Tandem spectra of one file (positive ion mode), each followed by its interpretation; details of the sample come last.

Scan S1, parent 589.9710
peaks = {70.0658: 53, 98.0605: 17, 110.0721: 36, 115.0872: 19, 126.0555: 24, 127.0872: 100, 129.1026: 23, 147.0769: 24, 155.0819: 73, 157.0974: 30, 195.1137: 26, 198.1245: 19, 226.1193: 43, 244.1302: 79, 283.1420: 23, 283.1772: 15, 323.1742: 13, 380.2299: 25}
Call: Small ions: 115.0872 C5H11N2O+, 70.0658 C4H8N+. Possible markers: 70.0658 (proline immonium). Retention time: 159 s.

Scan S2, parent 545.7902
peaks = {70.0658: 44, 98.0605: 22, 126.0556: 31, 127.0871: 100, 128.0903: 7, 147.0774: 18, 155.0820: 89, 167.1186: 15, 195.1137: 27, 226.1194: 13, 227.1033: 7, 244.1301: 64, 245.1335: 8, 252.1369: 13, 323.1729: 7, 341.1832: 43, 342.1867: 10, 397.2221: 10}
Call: Small ions: 70.0658 C4H8N+. Possible markers: 70.0658 (proline immonium). Retention time: 157 s.

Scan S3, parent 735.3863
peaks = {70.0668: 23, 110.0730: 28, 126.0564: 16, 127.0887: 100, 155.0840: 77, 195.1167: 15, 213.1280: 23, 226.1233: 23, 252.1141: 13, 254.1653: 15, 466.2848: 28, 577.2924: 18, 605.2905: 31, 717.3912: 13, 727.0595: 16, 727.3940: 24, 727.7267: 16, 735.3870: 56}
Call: Small ions: 127.0887 C6H11N2O+, 70.0668 C4H8N+. Possible markers: 70.0668 (proline immonium). Tentative formulas, best first: C42H51N6O6+ (score 0.50, explains 79%). Retention time: 163 s.

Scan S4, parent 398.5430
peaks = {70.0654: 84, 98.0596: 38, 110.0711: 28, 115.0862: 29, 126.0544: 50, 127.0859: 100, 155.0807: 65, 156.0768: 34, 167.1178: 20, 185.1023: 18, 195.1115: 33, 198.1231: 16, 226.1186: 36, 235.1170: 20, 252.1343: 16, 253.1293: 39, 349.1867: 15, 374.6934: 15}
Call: Small ions: 115.0862 C5H11N2O+, 70.0654 C4H8N+. Possible markers: 70.0654 (proline immonium). Retention time: 148 s.

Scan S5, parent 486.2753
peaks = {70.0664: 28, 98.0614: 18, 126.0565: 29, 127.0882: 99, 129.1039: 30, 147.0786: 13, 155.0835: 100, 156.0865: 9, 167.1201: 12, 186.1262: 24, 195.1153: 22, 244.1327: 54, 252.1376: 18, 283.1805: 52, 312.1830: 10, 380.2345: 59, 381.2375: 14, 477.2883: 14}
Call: Small ions: 167.1201 C9H15N2O+, 70.0664 C4H8N+. Possible markers: 70.0664 (proline immonium). Tentative formulas, best first: C30H36N3O3+ (score 0.09, explains 88%). Retention time: 152 s.

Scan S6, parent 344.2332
peaks = {87.0452: 2, 89.0610: (100, "C4H9O2+ (*CCOCCO)"), 90.0648: 4, 133.0877: (77, "C6H13O3+ (*CCOCCOCCO)"), 134.0911: 4, 177.1146: 20, 195.1258: 2, 239.1544: 2, 283.1789: 3, 327.2063: 7}
Call: [M+NH4]+ of C14H30O8, probably heptaethylene glycol, OCCOCCOCCOCCOCCOCCOCCO. Class: Organooxygen compounds. This scan alone may not settle the call. Retention time: 176 s.
Possible structures for C14H30O8 [M+NH4]+ (probability): 0.86 heptaethylene glycol, OCCOCCOCCOCCOCCOCCOCCO; 0.14 other

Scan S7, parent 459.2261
peaks = {70.0650: (35, "C4H8N+"), 98.0599: (33, "C5H8NO+"), 110.0709: (15, "C5H8N3+"), 126.0545: (47, "C6H8NO2+"), 127.0860: (38, "C6H11N2O+"), 129.1017: (22, "C6H13N2O+"), 147.0761: (34, "C5H11N2O3+"), 155.0813: (40, "C7H11N2O2+"), 167.1174: (23, "C9H15N2O+"), 186.1234: (20, "C8H16N3O2+"), 195.1122: (35, "C10H15N2O2+"), 244.1285: 100, 245.1316: 12, 283.1761: 44, 312.1785: 30, 360.7053: 24, 380.2284: 56, 409.2301: 14}
Call: Tentative composition C18H31N6O8+. Another ion of the same compound would help confirm this. Retention time: 145 s.

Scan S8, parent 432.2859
peaks = {70.0667: 44, 89.0607: (45, "C4H9O2+"), 110.0731: 64, 120.0829: 45, 126.0557: 20, 133.0876: (58, "C6H13O3+"), 136.0772: 45, 141.1043: 63, 155.0840: (26, "C12H11+"), 169.0997: (77, "C13H13+"), 173.0945: (100, "C12H13O+"), 195.1150: (20, "C15H15+"), 198.1268: (27, "C14H16N+"), 217.1370: 36, 226.1217: (32, "C15H16NO+"), 230.1157: 29, 323.1747: 41, 394.2115: 24}
Call: Tentative composition C18H42NO10+. This scan alone may not settle the call. Retention time: 196 s.

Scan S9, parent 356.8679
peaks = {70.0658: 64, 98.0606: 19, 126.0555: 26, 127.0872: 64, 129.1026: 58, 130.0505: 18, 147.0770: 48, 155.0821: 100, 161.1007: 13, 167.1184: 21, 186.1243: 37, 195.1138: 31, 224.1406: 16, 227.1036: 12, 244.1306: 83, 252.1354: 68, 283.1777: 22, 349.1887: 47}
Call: Small ions: 70.0658 C4H8N+. Possible markers: 70.0658 (proline immonium). Retention time: 155 s.

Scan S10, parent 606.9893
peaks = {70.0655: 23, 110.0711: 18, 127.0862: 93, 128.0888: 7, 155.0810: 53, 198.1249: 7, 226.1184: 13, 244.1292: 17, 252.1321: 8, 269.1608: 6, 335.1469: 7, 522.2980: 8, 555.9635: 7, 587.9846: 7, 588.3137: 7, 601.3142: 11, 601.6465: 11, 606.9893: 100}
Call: Small ions: 70.0655 C4H8N+. Possible markers: 70.0655 (proline immonium). Retention time: 143 s.

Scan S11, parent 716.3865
peaks = {167.0826: (59, "C8H11N2O2+"), 185.0930: (62, "C8H13N2O3+"), 280.1674: 88, 298.1782: 100, 365.1484: 55, 383.1586: 71, 383.2674: 29, 401.1696: 30, 411.2624: 43, 468.2479: 26, 478.2326: 38, 496.2429: 100, 497.2457: 27, 500.3102: 83, 514.2535: 72, 609.3282: 29, 627.3383: (62, "C28H47N6O10+ (C3H7NO2 lost)"), 716.3874: (27, "C31H54N7O12+ precursor")}
Call: Likely formula C31H53N7O12 ([M+H]+, ion C31H54N7O12+). Retention time: 201 s.

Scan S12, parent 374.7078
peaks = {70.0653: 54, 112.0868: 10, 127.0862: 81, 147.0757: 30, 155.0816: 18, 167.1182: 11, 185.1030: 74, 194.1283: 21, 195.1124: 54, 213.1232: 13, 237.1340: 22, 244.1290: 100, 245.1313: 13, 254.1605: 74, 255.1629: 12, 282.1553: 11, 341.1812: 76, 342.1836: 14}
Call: Small ions: 70.0653 C4H8N+. Possible markers: 70.0653 (proline immonium). Retention time: 148 s.

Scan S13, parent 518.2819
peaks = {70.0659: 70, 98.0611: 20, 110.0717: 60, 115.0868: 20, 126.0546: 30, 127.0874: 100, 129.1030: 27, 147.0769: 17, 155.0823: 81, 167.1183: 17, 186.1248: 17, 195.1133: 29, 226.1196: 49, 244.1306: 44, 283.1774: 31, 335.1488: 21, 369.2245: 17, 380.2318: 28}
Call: Small ions: 115.0868 C5H11N2O+, 70.0659 C4H8N+. Possible markers: 70.0659 (proline immonium). Retention time: 159 s.

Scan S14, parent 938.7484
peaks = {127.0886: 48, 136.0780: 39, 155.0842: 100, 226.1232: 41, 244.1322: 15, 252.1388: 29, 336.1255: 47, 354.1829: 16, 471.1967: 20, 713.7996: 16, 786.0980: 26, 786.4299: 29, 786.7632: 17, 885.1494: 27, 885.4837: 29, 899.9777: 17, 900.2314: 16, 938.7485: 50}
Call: Small ions: 127.0886 C6H11N2O+. Retention time: 179 s.

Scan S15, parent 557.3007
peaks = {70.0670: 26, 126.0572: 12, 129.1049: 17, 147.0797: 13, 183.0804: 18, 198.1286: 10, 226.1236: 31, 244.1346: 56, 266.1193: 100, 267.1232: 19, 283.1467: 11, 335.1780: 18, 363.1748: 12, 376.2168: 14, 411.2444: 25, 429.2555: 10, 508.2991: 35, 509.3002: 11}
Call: Losses from the precursor: C6H10O4 to 411.2444. Small ions: 70.0670 C4H8N+. Possible markers: 70.0670 (proline immonium). Retention time: 162 s.

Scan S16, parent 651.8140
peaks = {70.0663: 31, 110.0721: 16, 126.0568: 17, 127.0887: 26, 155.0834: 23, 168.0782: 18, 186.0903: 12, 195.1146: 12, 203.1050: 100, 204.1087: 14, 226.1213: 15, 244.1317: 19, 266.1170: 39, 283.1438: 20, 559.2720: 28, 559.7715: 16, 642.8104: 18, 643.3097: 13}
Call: Small ions: 127.0887 C6H11N2O+, 126.0568 C6H8NO2+, 70.0663 C4H8N+. Possible markers: 70.0663 (proline immonium). Retention time: 173 s.

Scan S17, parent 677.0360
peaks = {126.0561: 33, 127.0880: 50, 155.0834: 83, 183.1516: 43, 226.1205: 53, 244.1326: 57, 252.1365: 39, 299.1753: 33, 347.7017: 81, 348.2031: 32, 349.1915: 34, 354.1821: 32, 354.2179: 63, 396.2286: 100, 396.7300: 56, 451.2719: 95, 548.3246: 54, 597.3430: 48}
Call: Unknown. Retention time: 184 s.

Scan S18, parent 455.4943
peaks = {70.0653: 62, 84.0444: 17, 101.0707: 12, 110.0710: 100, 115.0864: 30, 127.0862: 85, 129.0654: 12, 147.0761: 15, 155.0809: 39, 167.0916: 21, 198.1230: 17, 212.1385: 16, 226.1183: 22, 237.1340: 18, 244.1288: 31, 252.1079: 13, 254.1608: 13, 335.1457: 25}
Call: Small ions: 115.0864 C5H11N2O+, 101.0707 C4H9N2O+, 70.0653 C4H8N+. Possible markers: 70.0653 (proline immonium). Tentative formulas, best first: C29H63N2O+ (score 0.14, explains 40%). Retention time: 143 s.

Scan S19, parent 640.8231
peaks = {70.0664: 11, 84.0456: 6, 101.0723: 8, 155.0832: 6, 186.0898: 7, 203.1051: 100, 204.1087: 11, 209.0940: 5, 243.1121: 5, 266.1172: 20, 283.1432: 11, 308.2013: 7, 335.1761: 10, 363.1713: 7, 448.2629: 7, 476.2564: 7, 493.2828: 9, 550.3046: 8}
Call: Small ions: 101.0723 C4H9N2O+, 84.0456 C4H6NO+, 70.0664 C4H8N+. Retention time: 172 s.

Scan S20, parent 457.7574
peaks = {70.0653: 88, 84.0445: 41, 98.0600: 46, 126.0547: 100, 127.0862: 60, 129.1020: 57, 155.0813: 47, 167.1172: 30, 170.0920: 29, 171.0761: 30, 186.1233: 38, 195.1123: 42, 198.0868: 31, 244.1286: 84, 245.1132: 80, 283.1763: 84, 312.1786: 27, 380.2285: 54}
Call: Small ions: 70.0653 C4H8N+. Possible markers: 70.0653 (proline immonium). Retention time: 148 s.

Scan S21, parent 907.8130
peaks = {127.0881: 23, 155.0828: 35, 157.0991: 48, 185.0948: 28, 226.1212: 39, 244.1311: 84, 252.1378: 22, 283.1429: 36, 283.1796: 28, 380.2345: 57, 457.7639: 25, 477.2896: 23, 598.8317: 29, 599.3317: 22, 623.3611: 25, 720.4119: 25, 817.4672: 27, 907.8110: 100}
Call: Unknown. Retention time: 173 s.

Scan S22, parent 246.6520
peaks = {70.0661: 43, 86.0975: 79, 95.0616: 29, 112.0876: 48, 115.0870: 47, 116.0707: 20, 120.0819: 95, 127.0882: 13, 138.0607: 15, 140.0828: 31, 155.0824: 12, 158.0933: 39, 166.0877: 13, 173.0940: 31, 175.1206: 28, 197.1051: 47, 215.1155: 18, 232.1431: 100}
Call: Not annotated. Retention time: 167 s.

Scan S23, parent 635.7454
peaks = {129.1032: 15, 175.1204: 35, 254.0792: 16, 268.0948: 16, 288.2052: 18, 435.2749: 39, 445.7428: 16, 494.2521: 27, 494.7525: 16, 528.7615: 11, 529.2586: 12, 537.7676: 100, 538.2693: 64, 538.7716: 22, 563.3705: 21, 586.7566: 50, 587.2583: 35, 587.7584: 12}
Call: Losses from the precursor: H3PO4 to 537.7676. Retention time: 188 s.

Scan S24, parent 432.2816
peaks = {87.0446: (4, "C4H7O2+"), 89.0602: (76, "C4H9O2+ (*CCOCCO)"), 90.0636: 5, 131.0702: 2, 133.0863: (100, "C6H13O3+ (*CCOCCOCCO)"), 134.0898: 8, 175.0968: 2, 177.1124: (34, "C8H17O4+ (*CCOCCOCCOCCO)"), 178.1156: 3, 205.0910: 2, 221.1387: (5, "C10H21O5+ (*CCOCCOCCOCCOCCO)"), 227.1049: (13, "C15H15O2+"), 283.1760: 2, 327.2016: 2, 371.2286: 3, 415.2544: (12, "C18H39O10+ (NH3 lost)"), 416.2581: 3}
Call: [M+NH4]+ of C18H38O10, probably Nonaethylene glycol, OCCOCCOCCOCCOCCOCCOCCOCCOCCO. Class: Organooxygen compounds. Retention time: 191 s.
Possible structures for C18H38O10 [M+NH4]+ (probability): 0.87 Nonaethylene glycol, OCCOCCOCCOCCOCCOCCOCCOCCOCCO; 0.13 other

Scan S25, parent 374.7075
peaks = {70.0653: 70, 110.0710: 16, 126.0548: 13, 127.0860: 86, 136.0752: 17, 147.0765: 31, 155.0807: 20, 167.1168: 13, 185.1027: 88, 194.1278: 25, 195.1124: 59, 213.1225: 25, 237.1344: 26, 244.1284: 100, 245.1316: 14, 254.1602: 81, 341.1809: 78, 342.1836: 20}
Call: Small ions: 70.0653 C4H8N+. Possible markers: 70.0653 (proline immonium). Retention time: 145 s.

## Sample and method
Organism or sample type: Homo sapiens
MS platform: maXis
Run details: time: time point 9; extract: methanol; material: saliva
Project: SEED - Saliva Metabolomics
